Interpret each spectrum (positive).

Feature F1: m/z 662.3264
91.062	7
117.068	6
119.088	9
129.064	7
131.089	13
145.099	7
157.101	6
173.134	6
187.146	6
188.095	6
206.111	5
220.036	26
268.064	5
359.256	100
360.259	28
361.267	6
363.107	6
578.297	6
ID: Best ion formula, uncertain: C31H53NO12P+. This scan alone may not settle the call. Retention 5.9 min.

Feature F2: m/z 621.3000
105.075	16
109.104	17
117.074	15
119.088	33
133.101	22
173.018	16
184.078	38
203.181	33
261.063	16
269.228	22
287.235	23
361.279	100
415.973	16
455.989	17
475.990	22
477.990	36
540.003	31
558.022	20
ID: Best ion formula, uncertain: C29H50O12P+. This scan alone may not settle the call. Much of the strong signal is not assigned to this ion. Retention 6.2 min.

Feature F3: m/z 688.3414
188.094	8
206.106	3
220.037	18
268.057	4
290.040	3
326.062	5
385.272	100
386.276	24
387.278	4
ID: Best ion formula, uncertain: C33H55NO12P+. Retention 6.1 min.
Peaks:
  385.272: C18H42O6P+
  220.037: C7H11NO5P+
Possible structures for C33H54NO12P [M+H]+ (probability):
  CCC=CCC=CCC=CCC=CCC=CCC=CCCC(=O)OC(CO)COP(=O)(O)OCCNCC1(O)OCC(O)C(O)C1O 33%
  CCC=CCC=CCC=CCC=CCC=CCC=CCCC(=O)OCC(O)COP(=O)(O)OCCNCC1(O)OCC(O)C(O)C1O 14%
  other 53%

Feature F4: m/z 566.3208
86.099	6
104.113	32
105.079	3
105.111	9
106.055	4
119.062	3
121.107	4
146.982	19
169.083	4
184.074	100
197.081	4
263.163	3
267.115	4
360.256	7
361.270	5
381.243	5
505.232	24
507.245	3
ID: Best ion formula, uncertain: C28H50NNaO7P+. This ion alone may not settle the call. Retention 6.2 min.
Peaks:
  381.243: C25H33O3+
  146.982: C2H5NaO4P+

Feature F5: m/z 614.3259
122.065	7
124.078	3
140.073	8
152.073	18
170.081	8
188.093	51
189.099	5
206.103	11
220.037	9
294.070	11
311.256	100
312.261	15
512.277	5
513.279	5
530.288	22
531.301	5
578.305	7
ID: Best ion formula, uncertain: C27H53NO12P+. Retention 6.0 min.

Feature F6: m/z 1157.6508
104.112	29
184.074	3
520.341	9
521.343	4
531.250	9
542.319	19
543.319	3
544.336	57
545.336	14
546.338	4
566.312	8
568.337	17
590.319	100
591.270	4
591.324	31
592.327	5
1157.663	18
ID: Best ion formula, uncertain: C60H100N2NaO14P2+. This ion alone may not settle the call. Much of the strong signal is not assigned to this ion. Retention 6.4 min.

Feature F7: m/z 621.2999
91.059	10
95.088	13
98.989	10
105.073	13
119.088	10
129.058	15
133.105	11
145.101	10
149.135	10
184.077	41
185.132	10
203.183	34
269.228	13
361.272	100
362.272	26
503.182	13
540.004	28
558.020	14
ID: By mass alone: 145.101 C11H13+. Retention 6.3 min.

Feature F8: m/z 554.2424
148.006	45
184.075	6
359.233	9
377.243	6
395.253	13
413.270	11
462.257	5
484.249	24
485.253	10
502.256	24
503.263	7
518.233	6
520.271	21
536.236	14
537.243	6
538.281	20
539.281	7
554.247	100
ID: Neutral losses: H2O to 536.236. Retention 4.8 min.

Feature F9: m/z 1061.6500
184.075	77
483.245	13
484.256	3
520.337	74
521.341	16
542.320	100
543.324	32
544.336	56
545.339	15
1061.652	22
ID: Best ion formula, uncertain: C52H100N2NaO14P2+. Much of the strong signal is not assigned to this ion. Retention 6.3 min.

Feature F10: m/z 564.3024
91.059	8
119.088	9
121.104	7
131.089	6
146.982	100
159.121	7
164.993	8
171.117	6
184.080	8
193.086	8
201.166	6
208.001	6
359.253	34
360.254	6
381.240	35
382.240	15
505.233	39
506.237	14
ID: Likely the lipid LPC 20:5 (C28H48NO7P, [M+Na]+). Retention 6.1 min.
Peaks:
  505.233: C25H39NaO7P+ (C3H9N lost)
  193.086: C11H13O3+
  171.117: C13H15+
  164.993: C2H7NaO5P+
  146.982: C2H5NaO4P+

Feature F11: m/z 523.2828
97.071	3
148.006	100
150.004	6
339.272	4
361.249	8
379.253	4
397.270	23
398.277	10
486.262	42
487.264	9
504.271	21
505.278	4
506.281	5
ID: Best ion formula, uncertain: C26H45NNaO6S+. The selected precursor is its M+1 isotope peak. Retention 5.3 min.

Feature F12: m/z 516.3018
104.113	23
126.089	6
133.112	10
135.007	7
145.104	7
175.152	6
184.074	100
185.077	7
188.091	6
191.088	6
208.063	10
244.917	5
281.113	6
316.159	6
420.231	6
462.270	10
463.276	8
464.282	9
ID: Tentatively the lipid LPC 18:4 or its isomer PC O-18:4 (C26H46NO7P, [M+H]+). This scan alone may not settle the call. Retention 5.9 min.
Peaks:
  420.231: C23H35NO4P+ (C3H12O3 lost)
  188.091: C8H14NO4+
  184.074: C5H15NO4P+

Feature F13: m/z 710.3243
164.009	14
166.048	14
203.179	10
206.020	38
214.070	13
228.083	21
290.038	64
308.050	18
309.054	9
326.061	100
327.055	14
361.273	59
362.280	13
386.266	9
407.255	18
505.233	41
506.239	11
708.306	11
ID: C33H54NNaO12P+; most likely C33H54NO12P as [M+Na]+. No structure assigned. This ion alone may not settle the call. Retention 6.2 min.
Peaks:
  228.083: C17H10N+
  206.020: C4H10NNaO5P+
  203.179: C15H23+
  166.048: C6H9NNaO3+
  164.009: C2H8NNaO4P+

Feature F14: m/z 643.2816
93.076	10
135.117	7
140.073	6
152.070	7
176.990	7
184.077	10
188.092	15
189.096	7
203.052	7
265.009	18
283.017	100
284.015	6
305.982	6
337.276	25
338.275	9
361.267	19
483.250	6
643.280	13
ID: Tentatively the lipid LPI 20:4 (C29H49O12P, [M+Na]+). Retention 6.3 min.
Peaks:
  643.280: precursor
  337.276: C21H37O3+
  265.009: C6H11NaO8P+
  135.117: C10H15+

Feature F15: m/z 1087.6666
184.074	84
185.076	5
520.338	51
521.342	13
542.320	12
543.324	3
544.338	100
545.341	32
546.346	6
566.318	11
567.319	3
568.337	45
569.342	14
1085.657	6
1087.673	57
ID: Ion formula C56H101N2O14P2+; adduct and structure open. This scan alone may not settle the call. Much of the strong signal is not assigned to this ion. Retention 6.3 min.

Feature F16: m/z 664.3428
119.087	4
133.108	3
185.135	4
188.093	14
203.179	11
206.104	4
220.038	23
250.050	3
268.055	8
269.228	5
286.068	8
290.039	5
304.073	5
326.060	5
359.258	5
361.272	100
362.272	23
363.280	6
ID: C31H55NO12P+; most likely C31H54NO12P as [M+H]+. No structure assigned. Retention 6.1 min.

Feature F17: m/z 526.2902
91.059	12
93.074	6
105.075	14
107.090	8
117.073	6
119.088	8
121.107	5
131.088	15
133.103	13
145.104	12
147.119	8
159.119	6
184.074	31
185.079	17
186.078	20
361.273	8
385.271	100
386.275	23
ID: Ion formula C27H45NO7P+; adduct and structure open. Retention 6.3 min.

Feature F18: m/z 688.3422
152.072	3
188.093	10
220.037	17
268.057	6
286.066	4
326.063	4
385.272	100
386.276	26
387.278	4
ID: Best ion formula, uncertain: C33H55NO12P+. Retention 6.1 min.
Peaks:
  385.272: C18H42O6P+
  326.063: C10H17NO9P+
  220.037: C7H11NO5P+
  188.093: C8H14NO4+
Possible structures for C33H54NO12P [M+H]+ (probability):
  CCC=CCC=CCC=CCC=CCC=CCC=CCCC(=O)OC(CO)COP(=O)(O)OCCNCC1(O)OCC(O)C(O)C1O 33%
  CCC=CCC=CCC=CCC=CCC=CCC=CCCC(=O)OCC(O)COP(=O)(O)OCCNCC1(O)OCC(O)C(O)C1O 14%
  other 53%

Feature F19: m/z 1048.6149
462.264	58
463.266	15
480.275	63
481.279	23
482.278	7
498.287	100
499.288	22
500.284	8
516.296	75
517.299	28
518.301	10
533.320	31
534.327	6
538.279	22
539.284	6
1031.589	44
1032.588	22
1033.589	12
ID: Best ion formula, uncertain: C52H94N3O14S2+. This ion alone may not settle the call. Retention 4.7 min.
Peaks:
  1032.588: C51H90N3O14S2+ (CH4 lost)
  1031.589: C52H91N2O14S2+ (NH3 lost)

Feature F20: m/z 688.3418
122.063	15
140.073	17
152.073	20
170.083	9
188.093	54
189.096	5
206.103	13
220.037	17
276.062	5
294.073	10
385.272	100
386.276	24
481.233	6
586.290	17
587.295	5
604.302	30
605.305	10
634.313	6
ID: Tentatively CCC=CCC=CCC=CCC=CCC=CCC=CCCC(=O)OC(CO)COP(=O)(O)OCCNCC1(O)OCC(O)C(O)C1O or a related isomer (C33H54NO12P, [M+H]+). Retention 6.2 min.
Peaks:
  385.272: C18H42O6P+
  294.073: C10H17NO7P+
  276.062: C10H15NO6P+
  220.037: C7H11NO5P+
  206.103: C8H16NO5+
  188.093: C8H14NO4+
Possible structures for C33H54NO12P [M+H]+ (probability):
  CCC=CCC=CCC=CCC=CCC=CCC=CCCC(=O)OC(CO)COP(=O)(O)OCCNCC1(O)OCC(O)C(O)C1O 37%
  CCC=CCC=CCC=CCC=CCC=CCC=CCCC(=O)OCC(O)COP(=O)(O)OCCNCC1(O)OCC(O)C(O)C1O 33%
  other 30%

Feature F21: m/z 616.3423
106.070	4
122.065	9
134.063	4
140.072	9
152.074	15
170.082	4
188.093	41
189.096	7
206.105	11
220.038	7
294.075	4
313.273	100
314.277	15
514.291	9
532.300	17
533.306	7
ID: C27H55NO12P+; most likely C27H54NO12P as [M+H]+. No structure assigned. Retention 6.4 min.

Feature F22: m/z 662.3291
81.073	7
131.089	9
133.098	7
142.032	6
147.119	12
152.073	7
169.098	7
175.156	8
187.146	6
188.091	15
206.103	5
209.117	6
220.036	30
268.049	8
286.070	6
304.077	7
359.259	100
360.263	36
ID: C31H53NO12P+; most likely C31H52NO12P as [M+H]+. No structure assigned. This scan alone may not settle the call. Retention 5.8 min.
Peaks:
  359.259: C23H35O3+
  286.070: C8H17NO8P+
  220.036: C7H11NO5P+
  209.117: C12H17O3+
  206.103: C8H16NO5+
  188.091: C8H14NO4+
Possible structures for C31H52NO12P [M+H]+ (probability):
  CCC=CCC=CCC=CCC=CCC=CCCCC(=O)OC(CO)COP(=O)(O)OCCNCC1(O)OCC(O)C(O)C1O (in silico) 13%
  CCC=CCC=CCC=CCC=CCC=CCCCC(=O)OCC(O)COP(=O)(O)OCCNCC1(O)OCC(O)C(O)C1O (in silico) 4%
  other 83%

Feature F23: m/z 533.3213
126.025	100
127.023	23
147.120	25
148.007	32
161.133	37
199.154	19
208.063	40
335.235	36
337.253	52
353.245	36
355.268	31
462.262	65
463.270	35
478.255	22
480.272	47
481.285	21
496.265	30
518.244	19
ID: C26H49N2O7S+; most likely C26H45NO7S as [M+NH4]+. No structure assigned. Likely class: Steroids and steroid derivatives. Retention 4.5 min.
Peaks:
  481.285: C26H43NO5S+•
  355.268: C21H39O2S+
  353.245: C19H33N2O4+
  335.235: C19H31N2O3+
  161.133: C12H17+
  148.007: C4H6NO3S+
  147.120: C8H19S+
  126.025: C5H6N2S+•
Possible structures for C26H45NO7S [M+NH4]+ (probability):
  taurohyocholic acid, CC(CCC(=O)NCCS(=O)(=O)O)C1CCC2C3C(O)C(O)C4CC(O)CCC4(C)C3CCC12C 10%
  CC(CCC(=O)NCCS(=O)(=O)O)C1CCC2C3(O)CCC4CC(O)CCC4(C)C3CC(O)C12C 7%
  other 83%

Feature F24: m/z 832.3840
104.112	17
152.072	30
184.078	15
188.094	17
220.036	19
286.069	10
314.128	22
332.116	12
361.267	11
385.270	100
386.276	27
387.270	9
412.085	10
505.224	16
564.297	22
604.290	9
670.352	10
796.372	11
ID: Neutral losses: 2 H2O to 796.372. By mass alone: 152.072 C8H10NO2+. Retention 6.1 min.

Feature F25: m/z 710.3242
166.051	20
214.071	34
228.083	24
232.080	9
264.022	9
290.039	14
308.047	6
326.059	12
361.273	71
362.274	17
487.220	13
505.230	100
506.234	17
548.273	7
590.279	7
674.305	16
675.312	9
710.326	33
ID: Best ion formula, uncertain: C33H54NNaO12P+. This ion alone may not settle the call. Retention 6.2 min.

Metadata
Species: Mus musculus
Acquired on: maXis 4G
Run details: treatment: taurocholic acid gavage; extract: methanol-water (7:3); material: liver
Study: Bile acids gavage experiment
Keywords: bile acids, mice
Repository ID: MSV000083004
